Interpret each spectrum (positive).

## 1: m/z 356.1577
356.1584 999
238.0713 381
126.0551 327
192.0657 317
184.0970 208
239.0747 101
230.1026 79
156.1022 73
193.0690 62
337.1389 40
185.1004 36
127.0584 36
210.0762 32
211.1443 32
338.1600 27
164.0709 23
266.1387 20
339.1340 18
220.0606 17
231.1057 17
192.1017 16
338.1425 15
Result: Ion C17H23N3NaO4+, likely [M+Na]+ of C17H23N3O4; structure open. Another ion of the same compound would help confirm this. Confidence 0.71. Observed at 178 s.

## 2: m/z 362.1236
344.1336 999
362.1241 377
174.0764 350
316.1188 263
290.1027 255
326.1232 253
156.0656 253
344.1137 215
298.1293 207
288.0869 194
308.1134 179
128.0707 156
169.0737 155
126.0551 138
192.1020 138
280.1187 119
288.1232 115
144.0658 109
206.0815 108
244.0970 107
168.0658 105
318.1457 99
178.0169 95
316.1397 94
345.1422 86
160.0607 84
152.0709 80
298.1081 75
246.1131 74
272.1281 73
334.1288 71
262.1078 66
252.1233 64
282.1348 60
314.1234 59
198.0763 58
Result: Neutral losses: H2O to 344.1137, CH2O2 to 316.1188, C2H2O3 to 288.1232. Ion C18H20NO7+, likely [M+H]+ of C18H19NO7; structure open. Confidence 0.83. Observed at 179 s.
Possible structures for C18H19NO7 [M+H]+ (probability): O=C(O)C(Cc1ccc(O)cc1)NC(Cc1ccc(O)c(O)c1)C(=O)O, p=29% | other, p=71%

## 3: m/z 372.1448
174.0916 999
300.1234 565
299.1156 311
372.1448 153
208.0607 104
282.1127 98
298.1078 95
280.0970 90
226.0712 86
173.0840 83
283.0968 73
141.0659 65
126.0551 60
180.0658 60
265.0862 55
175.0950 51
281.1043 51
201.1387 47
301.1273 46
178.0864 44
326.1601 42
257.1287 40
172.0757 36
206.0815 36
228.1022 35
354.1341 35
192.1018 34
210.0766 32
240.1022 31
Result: Best ion formula, uncertain: C20H22NO6+. Confidence 0.72. Observed at 180 s.

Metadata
Source: Herbiconiux sp. YR403
Acquired on: Q Exactive
Study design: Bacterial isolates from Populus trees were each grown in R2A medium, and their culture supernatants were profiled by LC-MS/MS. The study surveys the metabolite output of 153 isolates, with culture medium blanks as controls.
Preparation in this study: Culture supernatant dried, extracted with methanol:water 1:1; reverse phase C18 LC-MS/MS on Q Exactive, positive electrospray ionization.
Extract: methanol-water (1:1)
Method: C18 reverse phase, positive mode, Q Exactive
Medium: R2A
Strain: Herbiconiux sp. YR403
Material: culture supernatant
Dataset: Populus trees 153 microbial isolates
Accession: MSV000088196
